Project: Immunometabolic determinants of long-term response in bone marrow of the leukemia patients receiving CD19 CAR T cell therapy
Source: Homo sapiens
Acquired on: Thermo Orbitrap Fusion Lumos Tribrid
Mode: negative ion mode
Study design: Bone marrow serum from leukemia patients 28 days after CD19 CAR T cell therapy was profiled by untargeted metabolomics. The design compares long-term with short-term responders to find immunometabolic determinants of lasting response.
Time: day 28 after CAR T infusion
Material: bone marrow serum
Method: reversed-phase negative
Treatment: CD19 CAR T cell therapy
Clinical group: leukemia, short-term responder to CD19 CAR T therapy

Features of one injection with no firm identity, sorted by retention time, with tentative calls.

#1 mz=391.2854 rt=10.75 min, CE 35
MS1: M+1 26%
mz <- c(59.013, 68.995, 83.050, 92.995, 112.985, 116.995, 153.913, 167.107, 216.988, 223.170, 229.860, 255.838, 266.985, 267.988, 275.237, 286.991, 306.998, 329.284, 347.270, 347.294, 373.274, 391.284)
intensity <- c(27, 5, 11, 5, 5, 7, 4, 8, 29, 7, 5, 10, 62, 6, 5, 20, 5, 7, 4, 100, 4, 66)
label <- c("C2H3O2-", NA, "C5H7O-", NA, NA, NA, NA, "C10H15O2-", NA, "C14H23O2-", NA, NA, NA, NA, "C19H31O-", NA, NA, NA, NA, "C23H39O2- (CO2 lost)", "C24H37O3- (H2O lost)", "precursor")
ID: Best ion formula, uncertain: C24H39O4-. Estimated probability 0.81.

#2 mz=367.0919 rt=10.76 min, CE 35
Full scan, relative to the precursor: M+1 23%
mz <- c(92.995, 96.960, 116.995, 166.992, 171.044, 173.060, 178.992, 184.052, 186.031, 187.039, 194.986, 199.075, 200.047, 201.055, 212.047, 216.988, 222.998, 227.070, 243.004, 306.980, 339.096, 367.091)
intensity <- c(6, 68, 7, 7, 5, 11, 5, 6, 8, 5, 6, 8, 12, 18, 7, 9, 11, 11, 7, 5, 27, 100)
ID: Best ion formula, uncertain: C22H18ClO3-. What was isolated is the M+2 isotope of that ion.

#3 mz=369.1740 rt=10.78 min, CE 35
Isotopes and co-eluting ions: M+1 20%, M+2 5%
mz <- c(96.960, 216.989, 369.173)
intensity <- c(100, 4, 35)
label <- c("HO4S-", NA, "precursor")
ID: Tentatively epiandrosterone sulfate, CC12CCC3C(CCC4CC(OS(=O)(=O)O)CCC43C)C1CCC2=O (C19H30O5S, [M-H]-). A better scan would help confirm this. Estimated probability 0.60.
Chance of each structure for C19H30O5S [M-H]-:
epiandrosterone sulfate, CC12CCC3C(CCC4CC(OS(=O)(=O)O)CCC43C)C1CCC2=O 60%
4-androsten-3beta,17beta-diol 17-sulfate, CC12CCC(O)C=C1CCC1C2CCC2(C)C(OS(=O)(=O)O)CCC12 6%
CC12CCCCC1=CCC1C2CCC2(C(O)OS(=O)(=O)O)CCCC12 5%
other 29%

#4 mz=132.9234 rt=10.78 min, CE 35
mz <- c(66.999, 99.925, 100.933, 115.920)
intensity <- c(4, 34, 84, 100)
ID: Likely inorganic or metal-containing ion. Estimated probability 0.80.

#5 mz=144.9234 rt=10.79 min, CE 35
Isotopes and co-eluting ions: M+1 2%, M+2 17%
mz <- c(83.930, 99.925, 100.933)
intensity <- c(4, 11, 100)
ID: Likely inorganic or metal-containing ion. Estimated probability 0.80.

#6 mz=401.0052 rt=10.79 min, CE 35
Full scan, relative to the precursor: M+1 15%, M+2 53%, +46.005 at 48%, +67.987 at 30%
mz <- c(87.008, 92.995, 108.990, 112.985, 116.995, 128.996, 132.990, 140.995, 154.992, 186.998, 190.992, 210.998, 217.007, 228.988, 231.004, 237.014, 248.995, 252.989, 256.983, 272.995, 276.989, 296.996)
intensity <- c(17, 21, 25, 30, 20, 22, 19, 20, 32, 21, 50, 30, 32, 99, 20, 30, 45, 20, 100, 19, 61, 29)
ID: No formula scored well. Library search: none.

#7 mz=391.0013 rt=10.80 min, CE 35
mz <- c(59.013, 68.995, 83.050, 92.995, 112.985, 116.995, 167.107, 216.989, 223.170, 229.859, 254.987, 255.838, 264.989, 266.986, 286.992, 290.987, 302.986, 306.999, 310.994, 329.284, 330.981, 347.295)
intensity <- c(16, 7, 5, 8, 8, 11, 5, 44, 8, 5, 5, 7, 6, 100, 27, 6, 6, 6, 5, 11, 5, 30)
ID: No formula scored well. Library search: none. The spectrum may be mixed.

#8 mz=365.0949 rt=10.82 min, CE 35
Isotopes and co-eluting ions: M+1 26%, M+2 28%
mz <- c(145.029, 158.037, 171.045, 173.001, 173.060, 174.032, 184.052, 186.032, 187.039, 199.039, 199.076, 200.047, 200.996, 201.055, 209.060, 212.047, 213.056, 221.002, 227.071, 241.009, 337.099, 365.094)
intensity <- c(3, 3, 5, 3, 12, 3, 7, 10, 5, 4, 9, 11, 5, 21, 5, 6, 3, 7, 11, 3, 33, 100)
label <- c("C9H5O2-", "C10H6O2-•", "C11H7O2-", NA, "C11H9O2-", NA, "C12H8O2-•", "C11H6O3-•", "C11H7O3-", "C12H7O3-", "C13H11O2-", "C12H8O3-•", NA, "C12H9O3-", "C14H9O2-", "C13H8O3-•", "C13H9O3-", NA, "C14H11O3-", NA, NA, "precursor")
ID: Composition C22H18ClO3-; not identified further. Estimated probability 1.00.

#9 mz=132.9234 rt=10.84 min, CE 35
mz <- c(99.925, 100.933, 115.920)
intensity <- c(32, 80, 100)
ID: Likely inorganic or metal-containing ion. Estimated probability 0.80.

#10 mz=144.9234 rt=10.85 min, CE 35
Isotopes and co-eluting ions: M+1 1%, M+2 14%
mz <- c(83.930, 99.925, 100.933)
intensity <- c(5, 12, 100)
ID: Likely inorganic or metal-containing ion. Estimated probability 0.80.

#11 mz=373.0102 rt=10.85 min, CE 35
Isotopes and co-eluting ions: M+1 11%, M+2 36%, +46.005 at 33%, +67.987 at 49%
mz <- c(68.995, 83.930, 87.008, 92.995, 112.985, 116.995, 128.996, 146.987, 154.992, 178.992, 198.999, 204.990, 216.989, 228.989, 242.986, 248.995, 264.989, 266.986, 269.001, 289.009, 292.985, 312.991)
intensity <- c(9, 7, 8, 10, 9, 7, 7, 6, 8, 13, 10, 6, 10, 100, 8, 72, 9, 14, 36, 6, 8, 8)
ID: Ranked ion formulas (unconfirmed): C16H9ClF3O5-, score 0.19. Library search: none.

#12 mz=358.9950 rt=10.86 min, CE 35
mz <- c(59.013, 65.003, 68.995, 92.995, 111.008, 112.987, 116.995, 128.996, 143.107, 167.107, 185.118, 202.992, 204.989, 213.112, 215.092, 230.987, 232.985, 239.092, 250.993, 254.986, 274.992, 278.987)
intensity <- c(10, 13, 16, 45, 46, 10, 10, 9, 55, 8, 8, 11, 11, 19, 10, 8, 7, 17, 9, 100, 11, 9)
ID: Likely metal adduct ion. A better scan would help confirm this. Estimated probability 0.76. The spectrum may be mixed.

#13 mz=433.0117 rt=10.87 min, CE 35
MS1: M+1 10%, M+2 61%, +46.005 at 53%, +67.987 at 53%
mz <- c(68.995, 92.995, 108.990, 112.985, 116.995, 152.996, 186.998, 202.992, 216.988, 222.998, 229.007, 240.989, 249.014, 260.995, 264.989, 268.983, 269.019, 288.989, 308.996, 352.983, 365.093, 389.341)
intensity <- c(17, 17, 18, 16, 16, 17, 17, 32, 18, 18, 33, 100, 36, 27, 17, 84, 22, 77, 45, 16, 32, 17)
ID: Likely metal adduct ion. Estimated probability 0.56.

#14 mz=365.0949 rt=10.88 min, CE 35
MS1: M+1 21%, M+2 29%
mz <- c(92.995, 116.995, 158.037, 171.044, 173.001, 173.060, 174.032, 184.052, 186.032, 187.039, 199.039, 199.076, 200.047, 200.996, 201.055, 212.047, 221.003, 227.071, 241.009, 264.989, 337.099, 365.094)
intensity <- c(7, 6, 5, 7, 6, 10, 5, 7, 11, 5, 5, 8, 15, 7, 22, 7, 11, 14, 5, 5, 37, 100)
label <- c(NA, NA, "C10H6O2-•", "C11H7O2-", NA, "C11H9O2-", "C10H6O3-•", "C12H8O2-•", "C11H6O3-•", "C11H7O3-", "C12H7O3-", "C13H11O2-", "C12H8O3-•", NA, "C12H9O3-", "C13H8O3-•", NA, "C14H11O3-", NA, NA, NA, "precursor")
ID: Composition C22H18ClO3-; not identified further. Likely class: Naphthalenes. Estimated probability 1.00.

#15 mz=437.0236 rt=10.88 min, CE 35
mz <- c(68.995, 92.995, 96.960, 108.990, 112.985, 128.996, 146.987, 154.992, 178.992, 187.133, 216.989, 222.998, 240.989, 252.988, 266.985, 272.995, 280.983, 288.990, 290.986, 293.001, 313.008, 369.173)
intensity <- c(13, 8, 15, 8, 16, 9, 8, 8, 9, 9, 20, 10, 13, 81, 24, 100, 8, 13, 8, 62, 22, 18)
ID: No formula scored well. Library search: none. The spectrum may be mixed.

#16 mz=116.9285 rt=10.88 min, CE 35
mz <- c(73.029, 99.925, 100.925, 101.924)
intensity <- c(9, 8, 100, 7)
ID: Likely inorganic or metal-containing ion. Estimated probability 0.80.

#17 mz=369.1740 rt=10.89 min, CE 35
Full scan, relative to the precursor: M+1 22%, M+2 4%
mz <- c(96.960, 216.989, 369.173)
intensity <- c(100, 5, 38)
label <- c("HO4S-", NA, "precursor")
ID: Tentatively epiandrosterone sulfate, CC12CCC3C(CCC4CC(OS(=O)(=O)O)CCC43C)C1CCC2=O (C19H30O5S, [M-H]-). Likely class: Steroids and steroid derivatives. A better scan would help confirm this. Estimated probability 0.60.
Chance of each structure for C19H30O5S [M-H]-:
epiandrosterone sulfate, CC12CCC3C(CCC4CC(OS(=O)(=O)O)CCC43C)C1CCC2=O 60%
4-androsten-3beta,17beta-diol 17-sulfate, CC12CCC(O)C=C1CCC1C2CCC2(C)C(OS(=O)(=O)O)CCC12 6%
CC12CCCCC1=CCC1C2CCC2(C(O)OS(=O)(=O)O)CCCC12 5%
other 29%

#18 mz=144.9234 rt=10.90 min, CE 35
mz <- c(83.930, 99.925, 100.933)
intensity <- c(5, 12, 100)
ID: Likely inorganic or metal-containing ion. Estimated probability 0.80.

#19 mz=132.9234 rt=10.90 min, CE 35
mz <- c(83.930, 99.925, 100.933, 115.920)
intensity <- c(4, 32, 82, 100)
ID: Likely inorganic or metal-containing ion. Estimated probability 0.80.

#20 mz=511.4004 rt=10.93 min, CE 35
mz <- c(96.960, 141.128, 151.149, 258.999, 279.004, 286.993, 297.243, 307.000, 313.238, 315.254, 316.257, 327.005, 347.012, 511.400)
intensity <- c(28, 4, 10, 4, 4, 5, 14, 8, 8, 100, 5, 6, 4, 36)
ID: C30H55O6-; most likely C30H56O6 as [M-H]-. No structure assigned. The spectrum may be mixed.

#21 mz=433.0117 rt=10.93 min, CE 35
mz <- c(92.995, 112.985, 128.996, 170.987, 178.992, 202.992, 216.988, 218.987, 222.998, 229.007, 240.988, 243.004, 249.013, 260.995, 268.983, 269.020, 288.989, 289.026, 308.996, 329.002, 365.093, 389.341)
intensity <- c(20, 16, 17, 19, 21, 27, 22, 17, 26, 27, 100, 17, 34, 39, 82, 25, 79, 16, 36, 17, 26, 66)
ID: Likely metal adduct ion. Estimated probability 0.56. The spectrum may be mixed.

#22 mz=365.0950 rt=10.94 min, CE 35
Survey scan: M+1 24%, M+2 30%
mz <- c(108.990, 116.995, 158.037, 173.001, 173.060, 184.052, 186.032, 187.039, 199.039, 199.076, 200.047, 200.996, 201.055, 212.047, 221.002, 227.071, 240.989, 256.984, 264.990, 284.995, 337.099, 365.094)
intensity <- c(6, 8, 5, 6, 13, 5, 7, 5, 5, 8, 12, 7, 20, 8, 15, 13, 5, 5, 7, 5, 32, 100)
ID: Composition C22H18ClO3-; not identified further.
